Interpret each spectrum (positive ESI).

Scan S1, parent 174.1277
174.1276, 100 <C12H16N+ precursor>
88.0219, 23
132.0810, 22 <C9H10N+ (loss of C3H6)>
159.1044, 9 <C11H13N+•>
118.0653, 6 <C8H8N+ (loss of C4H8)>
167.0551, 5
146.0807, 5
57.0339, 4
Assignment: [M+H]+ of C12H15N; best candidate, uncertain: 2,2,4-Trimethyl-1,2-dihydroquinoline, CC1=CC(C)(C)Nc2ccccc21. Eluted at 15.4 min.
Chance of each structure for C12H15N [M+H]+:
  2,2,4-Trimethyl-1,2-dihydroquinoline, CC1=CC(C)(C)Nc2ccccc21 (0.69)
  none of these (0.31)

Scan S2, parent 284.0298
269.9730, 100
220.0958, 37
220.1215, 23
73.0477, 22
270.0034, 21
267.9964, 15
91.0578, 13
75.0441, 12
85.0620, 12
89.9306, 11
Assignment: Likely inorganic or metal-containing ion. This scan alone may not settle the call. Eluted at 15.3 min.

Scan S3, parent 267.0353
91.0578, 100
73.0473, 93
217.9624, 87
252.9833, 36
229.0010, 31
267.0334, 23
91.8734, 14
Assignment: Likely iron adduct ion: FeC8H19O4S+. Eluted at 15.4 min.

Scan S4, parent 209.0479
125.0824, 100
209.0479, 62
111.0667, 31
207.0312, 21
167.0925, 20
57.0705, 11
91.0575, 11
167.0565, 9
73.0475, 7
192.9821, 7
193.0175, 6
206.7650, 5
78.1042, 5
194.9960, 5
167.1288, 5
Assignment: Small ions: 111.0667 C4H7N4+, 57.0705 C4H9+. Eluted at 15.4 min.

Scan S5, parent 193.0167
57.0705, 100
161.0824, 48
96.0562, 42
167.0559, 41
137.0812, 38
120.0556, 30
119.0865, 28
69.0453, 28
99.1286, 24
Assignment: Likely magnesium adduct ion: MgC8H9O2S+. This scan alone may not settle the call. Eluted at 15.3 min.

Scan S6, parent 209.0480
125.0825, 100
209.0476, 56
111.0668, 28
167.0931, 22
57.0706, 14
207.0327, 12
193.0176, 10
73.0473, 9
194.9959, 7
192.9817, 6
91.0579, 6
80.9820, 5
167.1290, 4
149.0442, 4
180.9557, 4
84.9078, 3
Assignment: Small ions: 111.0668 C4H7N4+. Eluted at 15.3 min.

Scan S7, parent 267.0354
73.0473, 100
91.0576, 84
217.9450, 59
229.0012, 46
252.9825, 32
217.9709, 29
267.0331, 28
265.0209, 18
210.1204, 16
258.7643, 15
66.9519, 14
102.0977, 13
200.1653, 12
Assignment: Likely iron adduct ion: FeC8H19O4S+. This scan alone may not settle the call. Eluted at 15.3 min.

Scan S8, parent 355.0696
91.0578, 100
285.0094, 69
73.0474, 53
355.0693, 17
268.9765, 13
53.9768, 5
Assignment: Likely siloxane background ion. Eluted at 15.4 min.

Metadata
Source given for the study: environmental samples
Acquired on: Q Exactive
Method: LC-MS/MS positive mode, Q Exactive
Material: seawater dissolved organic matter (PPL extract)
Setting: CTD cast seawater
Data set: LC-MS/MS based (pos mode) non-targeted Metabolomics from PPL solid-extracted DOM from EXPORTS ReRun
Tags: dom, EXPORTS, Marine Metabolomics
Repository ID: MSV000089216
